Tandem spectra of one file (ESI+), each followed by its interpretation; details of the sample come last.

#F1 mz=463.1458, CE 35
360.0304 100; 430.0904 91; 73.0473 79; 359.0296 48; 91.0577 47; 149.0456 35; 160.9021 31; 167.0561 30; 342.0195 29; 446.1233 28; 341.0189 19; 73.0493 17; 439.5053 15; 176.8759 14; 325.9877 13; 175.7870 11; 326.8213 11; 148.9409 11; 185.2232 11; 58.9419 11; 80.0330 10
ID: Likely siloxane background ion. (p = 0.95). It comes off at 483 s.

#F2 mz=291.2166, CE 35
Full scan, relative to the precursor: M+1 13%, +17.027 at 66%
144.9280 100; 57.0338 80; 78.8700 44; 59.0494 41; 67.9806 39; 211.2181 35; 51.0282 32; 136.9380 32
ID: Best ion formula, uncertain: C15H31O5+. A better scan would help confirm this. Some main peaks are unassigned, so the spectrum may be mixed. It comes off at 478 s.

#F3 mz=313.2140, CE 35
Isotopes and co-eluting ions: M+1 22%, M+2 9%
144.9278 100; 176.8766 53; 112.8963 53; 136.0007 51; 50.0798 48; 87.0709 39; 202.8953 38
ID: Ion formula C16H34KO3+; adduct and structure open. Another ion of the same compound would help confirm this. Some main peaks are unassigned, so the spectrum may be mixed. It comes off at 483 s.

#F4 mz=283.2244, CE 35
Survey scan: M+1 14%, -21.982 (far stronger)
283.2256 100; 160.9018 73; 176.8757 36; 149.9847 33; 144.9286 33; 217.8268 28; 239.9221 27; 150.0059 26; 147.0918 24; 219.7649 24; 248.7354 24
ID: Best ion formula, uncertain: C15H32NaO3+. Another ion of the same compound would help confirm this. Some main peaks are unassigned, so the spectrum may be mixed. It comes off at 478 s.

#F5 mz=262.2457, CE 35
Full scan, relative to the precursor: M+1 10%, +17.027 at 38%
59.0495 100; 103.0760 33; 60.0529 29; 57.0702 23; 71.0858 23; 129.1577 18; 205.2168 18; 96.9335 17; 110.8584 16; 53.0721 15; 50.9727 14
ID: Likely formula C15H32O3 ([M+H]+, ion C15H33O3+). Likely class: Organooxygen compounds. What was isolated is the M+1 isotope of that ion. (p = 0.90). It comes off at 481 s.

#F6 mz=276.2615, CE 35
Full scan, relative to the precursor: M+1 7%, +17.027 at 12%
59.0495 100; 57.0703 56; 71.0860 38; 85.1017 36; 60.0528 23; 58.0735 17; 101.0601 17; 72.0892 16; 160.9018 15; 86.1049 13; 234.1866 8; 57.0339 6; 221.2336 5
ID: Likely formula C16H34O3 ([M+H]+, ion C16H35O3+). What was isolated is the M+1 isotope of that ion. (p = 0.92). It comes off at 484 s.

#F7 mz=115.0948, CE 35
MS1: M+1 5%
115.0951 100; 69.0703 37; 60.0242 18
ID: Ion formula C6H12NO+; adduct and structure open. What was isolated is the M+1 isotope of that ion. (p = 0.98). It comes off at 480 s.

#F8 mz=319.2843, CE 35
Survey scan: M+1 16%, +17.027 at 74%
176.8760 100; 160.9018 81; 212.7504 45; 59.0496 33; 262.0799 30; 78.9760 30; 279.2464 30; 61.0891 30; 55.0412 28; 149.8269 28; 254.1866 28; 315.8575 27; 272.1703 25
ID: Best ion formula, uncertain: C18H39O4+. Another ion of the same compound would help confirm this. Some main peaks are unassigned, so the spectrum may be mixed. It comes off at 480 s.

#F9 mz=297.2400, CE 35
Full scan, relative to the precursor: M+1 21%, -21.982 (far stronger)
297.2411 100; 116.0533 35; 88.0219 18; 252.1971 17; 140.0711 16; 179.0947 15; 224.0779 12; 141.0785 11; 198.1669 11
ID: Ion formula C16H34NaO3+; adduct and structure open. Another ion of the same compound would help confirm this. Some main peaks are unassigned, so the spectrum may be mixed. It comes off at 482 s.

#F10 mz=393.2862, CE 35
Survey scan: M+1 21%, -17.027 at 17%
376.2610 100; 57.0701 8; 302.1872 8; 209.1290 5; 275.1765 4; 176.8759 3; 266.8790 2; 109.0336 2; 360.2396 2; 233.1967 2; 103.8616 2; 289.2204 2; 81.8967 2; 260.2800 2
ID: Tentatively CC(C)(C)C(=O)Nc1cc(NC(=O)C(C)(C)C)cc(NC(=O)C(C)(C)C)c1 or a related isomer (C21H33N3O3, [M+NH4]+). Likely class: Benzene and substituted derivatives. (p = 0.51). It comes off at 484 s.
Structure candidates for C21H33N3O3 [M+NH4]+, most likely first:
  CC(C)(C)C(=O)Nc1cc(NC(=O)C(C)(C)C)cc(NC(=O)C(C)(C)C)c1: 0.42
  not listed: 0.58
Peaks:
  57.0701 = C4H9+
  209.1290 = C11H17N2O2+ (C10H20N2O lost)
  376.2610 = C21H34N3O3+ (NH3 lost)

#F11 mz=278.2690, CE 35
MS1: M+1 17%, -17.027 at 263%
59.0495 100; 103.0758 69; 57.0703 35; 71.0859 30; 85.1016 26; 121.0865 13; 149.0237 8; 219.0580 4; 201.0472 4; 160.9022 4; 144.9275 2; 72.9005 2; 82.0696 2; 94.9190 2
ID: Tentatively 1-[2-(2-methoxyethoxy)ethoxy]decane, CCCCCCCCCCOCCOCCOC or a related isomer (C15H32O3, [M+NH4]+). (p = 0.52). It comes off at 479 s.
Structure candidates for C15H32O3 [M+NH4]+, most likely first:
  1-[2-(2-methoxyethoxy)ethoxy]decane, CCCCCCCCCCOCCOCCOC: 0.52
  2-(1-decoxypropan-2-yloxy)ethanol, CCCCCCCCCCOCC(C)OCCO: 0.04
  not listed: 0.44
Peaks:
  57.0703 = C4H9+
  59.0495 = C3H7O+
  71.0859 = C5H11+
  85.1016 = C6H13+ (C9H23NO3 lost)
  103.0758 = C5H11O2+ (C10H25NO lost)
  121.0865 = C5H13O3+ (C10H23N lost)

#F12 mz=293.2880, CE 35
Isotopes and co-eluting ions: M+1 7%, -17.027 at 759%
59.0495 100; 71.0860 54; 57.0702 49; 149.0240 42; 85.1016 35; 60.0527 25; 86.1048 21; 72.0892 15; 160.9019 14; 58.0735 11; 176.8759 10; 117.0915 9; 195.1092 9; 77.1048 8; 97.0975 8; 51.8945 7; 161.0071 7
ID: Likely formula C16H34O3 ([M+NH4]+, ion C16H38NO3+). What was isolated is the M+1 isotope of that ion. (p = 0.89). It comes off at 483 s.

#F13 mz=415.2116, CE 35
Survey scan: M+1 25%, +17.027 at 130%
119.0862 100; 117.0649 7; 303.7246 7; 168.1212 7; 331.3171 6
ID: Best ion formula, uncertain: C24H31O6+. (p = 0.79). It comes off at 479 s.
Structure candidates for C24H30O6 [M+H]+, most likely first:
  Dimethyldibenzylidene sorbitol, Cc1ccc(C2OC3COC(c4ccc(C)c(C)c4)OC3C(C(O)CO)O2)cc1C: 0.29
  CCc1ccc(C2OC3COC(c4ccc(CC)cc4)OC3C(C(O)CO)O2)cc1: 0.06
  not listed: 0.65
Peaks:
  119.0862 = C9H11+

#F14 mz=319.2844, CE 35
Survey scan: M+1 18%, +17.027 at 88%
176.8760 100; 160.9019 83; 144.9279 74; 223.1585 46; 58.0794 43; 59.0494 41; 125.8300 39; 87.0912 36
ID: Best ion formula, uncertain: C18H39O4+. Another ion of the same compound would help confirm this. Some main peaks are unassigned, so the spectrum may be mixed. It comes off at 485 s.

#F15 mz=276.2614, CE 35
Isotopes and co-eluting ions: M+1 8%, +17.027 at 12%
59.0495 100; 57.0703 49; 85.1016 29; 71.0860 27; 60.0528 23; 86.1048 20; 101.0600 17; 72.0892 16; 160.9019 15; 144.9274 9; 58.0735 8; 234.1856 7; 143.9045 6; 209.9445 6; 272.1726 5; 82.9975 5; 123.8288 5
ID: Likely formula C16H34O3 ([M+H]+, ion C16H35O3+). What was isolated is the M+1 isotope of that ion. (p = 0.92). It comes off at 479 s.

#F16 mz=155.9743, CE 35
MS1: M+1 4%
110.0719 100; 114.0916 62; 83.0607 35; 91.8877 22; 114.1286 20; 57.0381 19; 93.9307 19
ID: Unknown. It comes off at 479 s.

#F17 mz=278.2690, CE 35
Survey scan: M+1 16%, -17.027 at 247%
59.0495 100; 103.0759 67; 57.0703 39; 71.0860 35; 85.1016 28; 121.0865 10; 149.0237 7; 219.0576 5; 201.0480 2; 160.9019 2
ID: Tentatively 1-[2-(2-methoxyethoxy)ethoxy]decane, CCCCCCCCCCOCCOCCOC or a related isomer (C15H32O3, [M+NH4]+). Likely class: Organooxygen compounds. (p = 0.52). It comes off at 484 s.
Structure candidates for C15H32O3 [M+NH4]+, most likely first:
  1-[2-(2-methoxyethoxy)ethoxy]decane, CCCCCCCCCCOCCOCCOC: 0.52
  2-(1-decoxypropan-2-yloxy)ethanol, CCCCCCCCCCOCC(C)OCCO: 0.04
  not listed: 0.44
Peaks:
  57.0703 = C4H9+
  59.0495 = C3H7O+
  71.0860 = C5H11+
  85.1016 = C6H13+ (C9H23NO3 lost)
  103.0759 = C5H11O2+ (C10H25NO lost)
  121.0865 = C5H13O3+ (C10H23N lost)

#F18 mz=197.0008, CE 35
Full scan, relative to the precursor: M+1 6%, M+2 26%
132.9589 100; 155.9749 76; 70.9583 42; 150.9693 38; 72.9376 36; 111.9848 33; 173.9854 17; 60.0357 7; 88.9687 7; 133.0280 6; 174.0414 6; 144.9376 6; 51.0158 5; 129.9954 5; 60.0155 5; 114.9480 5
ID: Likely inorganic or metal-containing ion. (p = 0.80). It comes off at 479 s.

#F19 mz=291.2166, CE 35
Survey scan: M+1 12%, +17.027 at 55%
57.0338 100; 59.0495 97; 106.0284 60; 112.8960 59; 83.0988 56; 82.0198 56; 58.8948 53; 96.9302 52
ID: Best ion formula, uncertain: C15H31O5+. Some main peaks are unassigned, so the spectrum may be mixed. It comes off at 483 s.

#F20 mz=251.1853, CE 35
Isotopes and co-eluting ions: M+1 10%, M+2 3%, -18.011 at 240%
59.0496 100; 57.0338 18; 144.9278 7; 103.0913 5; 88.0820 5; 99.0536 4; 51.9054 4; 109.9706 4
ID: Tentatively Tetrapropylene glycol, CC(O)COC(C)COC(C)COC(C)CO (C12H26O5, [M+H]+). (p = 0.67). It comes off at 482 s.
Structure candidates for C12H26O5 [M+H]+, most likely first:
  Tetrapropylene glycol, CC(O)COC(C)COC(C)COC(C)CO: 0.67
  CC(O)COC(C)COCC(C)OCC(C)O: 0.04
  not listed: 0.29
Peaks:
  57.0338 = C3H5O+ (C9H22O4 lost)
  59.0496 = C3H7O+ (C9H20O4 lost)

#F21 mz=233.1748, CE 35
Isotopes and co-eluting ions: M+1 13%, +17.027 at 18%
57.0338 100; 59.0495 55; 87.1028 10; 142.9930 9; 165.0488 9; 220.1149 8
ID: Best ion formula, uncertain: C12H25O4+. (p = 0.87). It comes off at 479 s.
Structure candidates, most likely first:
  Tetrapropylene glycol, CC(O)COC(C)COC(C)COC(C)CO as [M+H-H2O]+: 0.11
  3-[3-(3-prop-2-enoxypropoxy)propoxy]propan-1-ol, C=CCOCCCOCCCOCCCO as [M+H]+: 0.05
  not listed: 0.84
Peaks:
  57.0338 = C3H5O+ (C9H20O3 lost)
  59.0495 = C3H7O+ (C9H18O3 lost)

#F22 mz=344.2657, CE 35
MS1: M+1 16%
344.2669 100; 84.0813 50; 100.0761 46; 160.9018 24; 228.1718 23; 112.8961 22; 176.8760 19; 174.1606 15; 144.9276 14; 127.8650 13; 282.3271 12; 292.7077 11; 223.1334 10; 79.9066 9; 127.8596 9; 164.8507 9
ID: Unknown. It comes off at 481 s.

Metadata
Organism or sample type: Vibrio cholerae
Mass spectrometer: Thermo Fusion Orbitrap
Strain: N16961 background
Material: bacterial cells
Method: hilic pos
This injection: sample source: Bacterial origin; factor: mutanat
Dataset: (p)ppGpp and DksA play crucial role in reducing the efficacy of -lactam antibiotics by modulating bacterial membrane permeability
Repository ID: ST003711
